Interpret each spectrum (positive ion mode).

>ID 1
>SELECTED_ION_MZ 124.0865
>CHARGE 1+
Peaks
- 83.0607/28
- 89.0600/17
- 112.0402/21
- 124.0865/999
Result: Best ion formula, uncertain: C6H10N3+. Retention time: 1611 s. CE 35.

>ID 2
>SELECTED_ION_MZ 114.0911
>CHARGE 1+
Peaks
- 70.0656/999 C4H8N+ (loss of C2H4O)
- 71.0401/213
- 88.0761/610 C4H10NO+ (loss of C2H2)
- 96.9849/211
Result: C6H12NO+; most likely C6H11NO as [M+H]+. No structure assigned. Confidence 0.72. Retention time: 1611 s. CE 35.
Chance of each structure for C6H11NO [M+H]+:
- 2,4,5-trimethyl-2,5-dihydro-1,3-oxazole, CC1=NC(C)OC1C 26%
- not listed 74%

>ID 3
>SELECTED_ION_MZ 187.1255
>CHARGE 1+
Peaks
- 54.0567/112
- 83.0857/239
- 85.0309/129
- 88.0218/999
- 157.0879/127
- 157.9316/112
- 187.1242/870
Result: Small ions: 83.0857 C6H11+. Formula candidates: C9H19N2S+ (52% of fragment height). Retention time: 1608 s. CE 35.

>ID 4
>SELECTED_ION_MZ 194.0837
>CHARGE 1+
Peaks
- 51.0413/14
- 59.0498/18
- 71.0732/38
- 72.0812/576 C4H10N+ (loss of C3H6O3S)
- 95.8904/17
- 123.0108/292 C3H7O3S+ (loss of C4H9N)
- 141.0209/64
- 147.0799/452
- 148.1109/36
- 194.0838/999 C7H16NO3S+ (precursor)
Result: C7H16NO3S+; most likely C7H17NO4S as [M+H-H2O]+. No structure assigned. A better scan would help confirm this. Confidence 0.71. Retention time: 1621 s. CE 35.
Chance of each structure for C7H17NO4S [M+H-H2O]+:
- 3-[2-hydroxypropyl(methyl)amino]propane-1-sulfonic acid, CC(O)CN(C)CCCS(=O)(=O)O 32%
- not listed 68%

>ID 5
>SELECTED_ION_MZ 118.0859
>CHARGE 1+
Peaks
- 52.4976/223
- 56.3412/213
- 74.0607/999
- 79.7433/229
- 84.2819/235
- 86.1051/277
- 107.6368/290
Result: Composition C5H12NO2+; not identified further. A better scan would help confirm this. Much of the strong signal is not assigned to this ion. Retention time: 1614 s. CE 35.

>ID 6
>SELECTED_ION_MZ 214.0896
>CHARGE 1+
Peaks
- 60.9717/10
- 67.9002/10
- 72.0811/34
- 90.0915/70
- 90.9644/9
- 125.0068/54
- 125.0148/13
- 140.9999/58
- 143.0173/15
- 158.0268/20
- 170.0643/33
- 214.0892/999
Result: Best ion formula, uncertain: C7H18NO4S+. The selected precursor is its M+2 isotope peak. Retention time: 1618 s. CE 35.

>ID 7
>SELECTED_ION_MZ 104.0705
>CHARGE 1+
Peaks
- 57.0340/188 C3H5O+ (loss of CH5NO)
- 58.0656/83 C3H8N+ (loss of CH2O2)
- 83.9185/53
- 86.0602/999 C4H8NO+ (loss of H2O)
- 88.0266/49
- 104.0706/908 C4H10NO2+ (precursor)
Result: Tentatively 3-aminoisobutanoic acid, CC(CN)C(=O)O (C4H9NO2, [M+H]+). Confidence 0.62. Retention time: 1611 s. CE 35.
Chance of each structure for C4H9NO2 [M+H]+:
- 3-aminoisobutanoic acid, CC(CN)C(=O)O 62%
- not listed 38%

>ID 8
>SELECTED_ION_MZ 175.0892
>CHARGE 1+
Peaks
- 88.0008/48
- 88.0218/922 C3H6NS+ (loss of C4H9NO)
- 94.1001/46
- 130.0316/999 C5H8NOS+ (loss of C2H7N)
- 175.0896/68 C7H15N2OS+ (precursor)
Result: Best ion formula, uncertain: C7H15N2OS+. Confidence 0.59. Retention time: 1618 s. CE 35.

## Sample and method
Organism or sample type: Mus musculus
Mass spectrometer: Thermo Q Exactive Orbitrap
Preparation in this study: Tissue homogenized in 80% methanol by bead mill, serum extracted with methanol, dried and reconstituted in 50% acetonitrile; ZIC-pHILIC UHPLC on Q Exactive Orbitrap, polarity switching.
Time: embryonic day 10
Material: fetal brain
Health: normal pregnancy (euglycemic)
Treatment: 13C-glucose infusion of dam for 3 hours
Genotype: wild type dam
Project: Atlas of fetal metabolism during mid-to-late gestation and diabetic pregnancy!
